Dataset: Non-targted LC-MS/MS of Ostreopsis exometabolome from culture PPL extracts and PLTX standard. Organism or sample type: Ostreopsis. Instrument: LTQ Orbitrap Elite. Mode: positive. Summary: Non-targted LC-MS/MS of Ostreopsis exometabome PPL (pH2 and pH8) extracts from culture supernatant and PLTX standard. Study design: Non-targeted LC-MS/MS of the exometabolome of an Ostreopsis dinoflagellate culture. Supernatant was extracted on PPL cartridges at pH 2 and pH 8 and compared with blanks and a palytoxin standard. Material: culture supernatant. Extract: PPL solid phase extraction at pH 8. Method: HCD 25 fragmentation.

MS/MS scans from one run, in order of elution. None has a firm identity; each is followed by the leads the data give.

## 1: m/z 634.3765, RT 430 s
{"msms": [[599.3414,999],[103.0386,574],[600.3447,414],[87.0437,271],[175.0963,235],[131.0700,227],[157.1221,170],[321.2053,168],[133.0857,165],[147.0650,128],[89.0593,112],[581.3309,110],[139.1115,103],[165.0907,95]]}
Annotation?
Fragments with one fitting formula: 157.1221 C9H17O2+, 139.1115 C9H15O+, 131.0700 C6H11O3+, 103.0386 C4H7O3+, 89.0593 C4H9O2+, 87.0437 C4H7O2+.

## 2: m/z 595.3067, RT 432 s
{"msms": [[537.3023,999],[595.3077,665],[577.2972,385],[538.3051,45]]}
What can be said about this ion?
Likely formula C29H48O11 ([M+Na]+, ion C29H48NaO11+).
Peak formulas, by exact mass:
- 577.2972 = C29H46NaO10+
- 595.3077 = precursor

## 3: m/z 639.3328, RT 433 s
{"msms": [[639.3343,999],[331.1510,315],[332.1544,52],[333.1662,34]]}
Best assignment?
Formula candidates: C28H51N2O14+ (96% of fragment height).

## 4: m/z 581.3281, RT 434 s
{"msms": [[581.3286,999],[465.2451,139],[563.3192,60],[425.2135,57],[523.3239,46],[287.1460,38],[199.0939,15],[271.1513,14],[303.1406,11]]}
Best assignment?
No confident match or formula.

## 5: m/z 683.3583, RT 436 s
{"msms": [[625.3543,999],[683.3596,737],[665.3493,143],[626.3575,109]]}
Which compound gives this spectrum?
Likely formula C33H56O13 ([M+Na]+, ion C33H56NaO13+). This ion alone may not settle the call.
Peak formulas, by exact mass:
- 665.3493 = C33H54NaO12+
- 683.3596 = precursor

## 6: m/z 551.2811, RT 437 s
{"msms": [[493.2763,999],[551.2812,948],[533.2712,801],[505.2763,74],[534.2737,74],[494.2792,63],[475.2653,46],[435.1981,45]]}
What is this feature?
Likely formula C27H44O10 ([M+Na]+, ion C27H44NaO10+).
Peak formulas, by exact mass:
- 435.1981 = C21H32NaO8+
- 475.2653 = C25H40NaO7+
- 505.2763 = C26H42NaO8+
- 533.2712 = C27H42NaO9+
- 551.2812 = precursor

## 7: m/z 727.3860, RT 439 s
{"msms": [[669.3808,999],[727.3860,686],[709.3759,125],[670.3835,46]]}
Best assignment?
Tentative composition C35H60NaO14+.
Peak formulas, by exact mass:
- 709.3759 = C35H58NaO13+
- 727.3860 = precursor

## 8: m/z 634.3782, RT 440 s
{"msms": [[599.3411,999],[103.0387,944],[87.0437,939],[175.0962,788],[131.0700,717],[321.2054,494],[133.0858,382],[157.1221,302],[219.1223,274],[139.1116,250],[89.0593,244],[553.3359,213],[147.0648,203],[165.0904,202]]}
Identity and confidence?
Losses from the precursor: H2O + NH3 to 599.3411. Fragments with one fitting formula: 157.1221 C9H17O2+, 139.1116 C9H15O+, 131.0700 C6H11O3+, 103.0387 C4H7O3+, 89.0593 C4H9O2+, 87.0437 C4H7O2+. Often a marker: 89.0593 (polyethylene glycol unit); isomers are possible. Formula candidates: C31H56NO12+ (97% of fragment height).

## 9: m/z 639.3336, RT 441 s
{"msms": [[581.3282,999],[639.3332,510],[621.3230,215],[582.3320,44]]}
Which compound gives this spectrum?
Tentative composition C31H52NaO12+.
Peak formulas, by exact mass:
- 621.3230 = C31H50NaO11+
- 639.3332 = precursor

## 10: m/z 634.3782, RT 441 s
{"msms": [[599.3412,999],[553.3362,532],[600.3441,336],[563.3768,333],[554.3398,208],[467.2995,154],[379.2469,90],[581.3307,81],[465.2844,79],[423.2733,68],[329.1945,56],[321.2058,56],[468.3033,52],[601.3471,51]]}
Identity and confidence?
Losses from the precursor: H2O + NH3 to 599.3412.

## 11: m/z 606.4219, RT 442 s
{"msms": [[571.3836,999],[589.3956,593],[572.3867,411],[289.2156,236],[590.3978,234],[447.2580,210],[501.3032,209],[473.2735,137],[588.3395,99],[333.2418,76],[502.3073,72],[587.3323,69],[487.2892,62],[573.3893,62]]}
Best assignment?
Tentative composition C32H56N5O6+.
Peak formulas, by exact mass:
- 289.2156 = C19H29O2+
- 333.2418 = C21H33O3+
- 447.2580 = C23H35N4O5+
- 571.3836 = C32H51N4O5+
- 589.3956 = C32H53N4O6+

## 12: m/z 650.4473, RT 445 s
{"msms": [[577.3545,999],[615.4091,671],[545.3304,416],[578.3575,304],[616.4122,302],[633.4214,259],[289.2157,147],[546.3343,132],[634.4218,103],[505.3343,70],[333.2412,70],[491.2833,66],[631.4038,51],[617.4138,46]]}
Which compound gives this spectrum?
Likely formula C33H60O11 ([M+NH4]+, ion C33H64NO11+). A better scan would help confirm this.
Peak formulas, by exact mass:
- 289.2157 = C19H29O2+
- 333.2412 = C21H33O3+
- 491.2833 = C24H43O10+
- 505.3343 = C26H49O9+
- 577.3545 = C29H53O11+
- 615.4091 = C33H59O10+
- 633.4214 = C33H61O11+

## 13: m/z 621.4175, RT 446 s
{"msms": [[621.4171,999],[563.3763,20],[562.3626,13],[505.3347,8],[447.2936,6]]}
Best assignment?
Tentatively PPG (10), CC(O)COC(C)COC(C)COC(C)COC(C)COC(C)COC(C)COC(C)COC(C)COC(C)CO (C30H62O11, [M+Na]+). A better scan would help confirm this.
Peak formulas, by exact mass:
- 447.2936 = C21H44NaO8+
- 505.3347 = C24H50NaO9+
- 621.4171 = precursor
Ranked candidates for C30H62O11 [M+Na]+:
- PPG (10), CC(O)COC(C)COC(C)COC(C)COC(C)COC(C)COC(C)COC(C)COC(C)COC(C)CO: 69%
- CC(O)COC(C)COC(C)COC(C)COC(C)COCC(C)OCC(C)OCC(C)OCC(C)OCC(C)O: 4%
- other: 27%

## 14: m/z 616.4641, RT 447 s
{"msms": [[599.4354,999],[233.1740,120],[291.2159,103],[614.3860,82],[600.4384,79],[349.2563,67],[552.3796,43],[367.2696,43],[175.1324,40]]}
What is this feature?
Tentatively PPG (10), CC(O)COC(C)COC(C)COC(C)COC(C)COC(C)COC(C)COC(C)COC(C)COC(C)CO (C30H62O11, [M+NH4]+). A better scan would help confirm this.
Peak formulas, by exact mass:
- 175.1324 = C9H19O3+
- 233.1740 = C12H25O4+
- 291.2159 = C15H31O5+
- 367.2696 = C18H39O7+
- 599.4354 = C30H63O11+
Ranked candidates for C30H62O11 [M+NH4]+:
- PPG (10), CC(O)COC(C)COC(C)COC(C)COC(C)COC(C)COC(C)COC(C)COC(C)COC(C)CO: 56%
- CC(O)COC(C)COC(C)COC(C)COC(C)COCC(C)OCC(C)OCC(C)OCC(C)OCC(C)O: 3%
- other: 41%

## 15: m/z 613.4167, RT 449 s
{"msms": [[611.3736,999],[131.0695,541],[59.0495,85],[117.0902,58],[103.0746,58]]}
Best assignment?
The ion is C30H61O12+. This ion alone may not settle the call. Some main peaks are unassigned, so the spectrum may be mixed.

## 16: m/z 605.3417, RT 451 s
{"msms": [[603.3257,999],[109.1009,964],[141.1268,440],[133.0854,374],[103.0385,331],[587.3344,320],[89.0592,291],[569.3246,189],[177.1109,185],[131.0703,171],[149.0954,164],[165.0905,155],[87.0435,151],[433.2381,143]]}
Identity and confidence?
Formula candidates: C32H49N2O9+ (92% of fragment height); C35H50NaO7+ (100% of fragment height). Top candidate: [M+H]+ of C32H48N2O9. Assuming C32H49N2O9+: peaks explained: 587.3344 C32H47N2O8+, 165.0905 C10H13O2+, 149.0954 C10H13O+, 141.1268 C9H17O+, 131.0703 C6H11O3+, 109.1009 C8H13+, 103.0385 C4H7O3+, 87.0435 C4H7O2+.

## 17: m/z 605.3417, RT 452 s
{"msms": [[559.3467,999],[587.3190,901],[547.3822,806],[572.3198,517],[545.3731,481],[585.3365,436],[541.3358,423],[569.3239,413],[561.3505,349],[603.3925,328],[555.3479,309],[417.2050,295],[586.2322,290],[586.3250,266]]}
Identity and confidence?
Losses from the precursor: HF to 585.3365, CO2 to 561.3505.

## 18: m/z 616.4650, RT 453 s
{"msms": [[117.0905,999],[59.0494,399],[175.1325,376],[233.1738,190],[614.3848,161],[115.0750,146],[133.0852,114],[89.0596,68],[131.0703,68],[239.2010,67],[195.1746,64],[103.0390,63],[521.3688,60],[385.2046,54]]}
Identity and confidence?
Fragments with one fitting formula: 131.0703 C6H11O3+, 103.0390 C4H7O3+, 89.0596 C4H9O2+, 59.0494 C3H7O+.

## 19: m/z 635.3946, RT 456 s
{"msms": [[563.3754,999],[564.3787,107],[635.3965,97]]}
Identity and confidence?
Likely formula C30H60O12 ([M+Na]+, ion C30H60NaO12+). This ion alone may not settle the call.

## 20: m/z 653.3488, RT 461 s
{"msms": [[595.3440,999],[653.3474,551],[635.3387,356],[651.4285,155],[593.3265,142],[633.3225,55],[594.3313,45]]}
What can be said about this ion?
Losses from the precursor: H2O to 635.3387, C2H4O2 to 593.3265. Formula candidates: C39H46FN4O4+ (87% of fragment height); C36H54NaO7S+ (87% of fragment height). Top candidate: [M+H]+ of C39H45FN4O4. Assuming C39H46FN4O4+: fragments: 635.3387 C39H44FN4O3+, 595.3440 C37H44FN4O2+, 593.3265 C37H42FN4O2+.

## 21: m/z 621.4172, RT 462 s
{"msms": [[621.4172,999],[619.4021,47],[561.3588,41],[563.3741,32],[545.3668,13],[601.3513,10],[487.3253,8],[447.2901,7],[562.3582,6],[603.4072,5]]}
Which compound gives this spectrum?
Tentative composition C30H62NaO11+. A better scan would help confirm this.
Peak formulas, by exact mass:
- 447.2901 = C21H44NaO8+
- 487.3253 = C24H48NaO8+
- 561.3588 = C27H54NaO10+
- 563.3741 = C27H56NaO10+
- 603.4072 = C30H60NaO10+
- 621.4172 = precursor

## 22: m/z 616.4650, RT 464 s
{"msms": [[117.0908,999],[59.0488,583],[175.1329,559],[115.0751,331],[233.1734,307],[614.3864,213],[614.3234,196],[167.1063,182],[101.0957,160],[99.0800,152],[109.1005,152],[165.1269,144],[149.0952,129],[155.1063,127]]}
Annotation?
Fragments with one fitting formula: 117.0908 C6H13O2+, 115.0751 C6H11O2+, 109.1005 C8H13+, 59.0488 C3H7O+.

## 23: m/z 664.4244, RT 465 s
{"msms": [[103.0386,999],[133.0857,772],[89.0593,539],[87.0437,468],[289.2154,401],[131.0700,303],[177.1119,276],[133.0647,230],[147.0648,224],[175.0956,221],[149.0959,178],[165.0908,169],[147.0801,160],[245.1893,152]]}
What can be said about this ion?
Likely formula C33H58O12 ([M+NH4]+, ion C33H62NO12+). Class: Benzene and substituted derivatives.
Peak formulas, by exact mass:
- 87.0437 = C4H7O2+
- 89.0593 = C4H9O2+
- 103.0386 = C4H7O3+
- 131.0700 = C6H11O3+
- 133.0647 = C9H9O+
- 147.0648 = C6H11O4+
- 147.0801 = C10H11O+
- 149.0959 = C10H13O+
- 165.0908 = C10H13O2+
- 175.0956 = C8H15O4+
- 177.1119 = C8H17O4+
- 245.1893 = C17H25O+
- 289.2154 = C19H29O2+

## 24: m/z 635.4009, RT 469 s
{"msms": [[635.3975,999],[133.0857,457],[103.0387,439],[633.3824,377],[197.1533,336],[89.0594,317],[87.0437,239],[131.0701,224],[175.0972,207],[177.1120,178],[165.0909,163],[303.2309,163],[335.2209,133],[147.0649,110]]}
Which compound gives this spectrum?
Formula candidates: C32H59O12+ (91% of fragment height); C33H55N4O8+ (100% of fragment height). Top candidate: [M+H]+ of C32H58O12. Assuming C32H59O12+: fragments: 335.2209 C20H31O4+, 303.2309 C20H31O2+, 197.1533 C12H21O2+, 177.1120 C8H17O4+, 175.0972 C8H15O4+, 165.0909 C10H13O2+, 147.0649 C6H11O4+, 131.0701 C6H11O3+, 103.0387 C4H7O3+, 89.0594 C4H9O2+, 87.0437 C4H7O2+.

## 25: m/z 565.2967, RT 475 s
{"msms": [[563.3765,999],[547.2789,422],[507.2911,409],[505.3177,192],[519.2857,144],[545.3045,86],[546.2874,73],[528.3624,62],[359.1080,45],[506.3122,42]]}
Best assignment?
Tentative composition C28H46NaO10+. A better scan would help confirm this.

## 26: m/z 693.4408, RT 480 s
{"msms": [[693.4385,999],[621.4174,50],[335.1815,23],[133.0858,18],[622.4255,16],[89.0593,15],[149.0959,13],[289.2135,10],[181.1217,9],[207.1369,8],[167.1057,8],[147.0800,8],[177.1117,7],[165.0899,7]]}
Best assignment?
Fragments with one fitting formula: 149.0959 C10H13O+, 89.0593 C4H9O2+. Often a marker: 89.0593 (polyethylene glycol unit); isomers are possible.

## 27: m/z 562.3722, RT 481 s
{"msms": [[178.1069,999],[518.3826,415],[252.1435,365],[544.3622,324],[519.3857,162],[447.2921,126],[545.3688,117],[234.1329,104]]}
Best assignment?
Tentatively LDGCC 22:6, CCC=CCC=CCC=CCC=CCC=CCC=CCCC(=O)OCC(O)COC(OCC[N+](C)(C)C)C(=O)[O-] or a related isomer (C32H51NO7, [M+H]+). A better scan would help confirm this.
Peak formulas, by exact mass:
- 178.1069 = C7H16NO4+
- 234.1329 = C10H20NO5+
- 252.1435 = C10H22NO6+
- 518.3826 = C31H52NO5+
- 544.3622 = C32H50NO6+
- 545.3688 = C32H51NO6+•
Ranked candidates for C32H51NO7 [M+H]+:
- LDGCC 22:6, CCC=CCC=CCC=CCC=CCC=CCC=CCCC(=O)OCC(O)COC(OCC[N+](C)(C)C)C(=O)[O-]: 62%
- other: 38%

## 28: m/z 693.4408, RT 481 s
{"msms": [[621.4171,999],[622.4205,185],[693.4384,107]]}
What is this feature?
Tentative composition C33H66NaO13+.
Ranked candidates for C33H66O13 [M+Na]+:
- CC(O)COC(C)COC(C)COC(C)COC(C)COC(C)COC(C)COC(C)COC(C)COC(C)COCCC(=O)O: 49%
- other: 51%

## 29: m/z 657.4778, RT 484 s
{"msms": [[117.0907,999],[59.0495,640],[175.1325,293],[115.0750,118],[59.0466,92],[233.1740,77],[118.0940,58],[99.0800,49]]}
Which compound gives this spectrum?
Likely PPG (11), CC(O)COC(C)COC(C)COC(C)COC(C)COC(C)COC(C)COC(C)COC(C)COC(C)COC(C)CO (C33H68O12, [M+H]+). Class: Organooxygen compounds.
Peak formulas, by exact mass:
- 59.0495 = C3H7O+
- 99.0800 = C6H11O+
- 115.0750 = C6H11O2+
- 117.0907 = C6H13O2+
- 175.1325 = C9H19O3+
- 233.1740 = C12H25O4+
Ranked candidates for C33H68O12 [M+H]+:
- PPG (11), CC(O)COC(C)COC(C)COC(C)COC(C)COC(C)COC(C)COC(C)COC(C)COC(C)COC(C)CO: 88%
- other: 12%
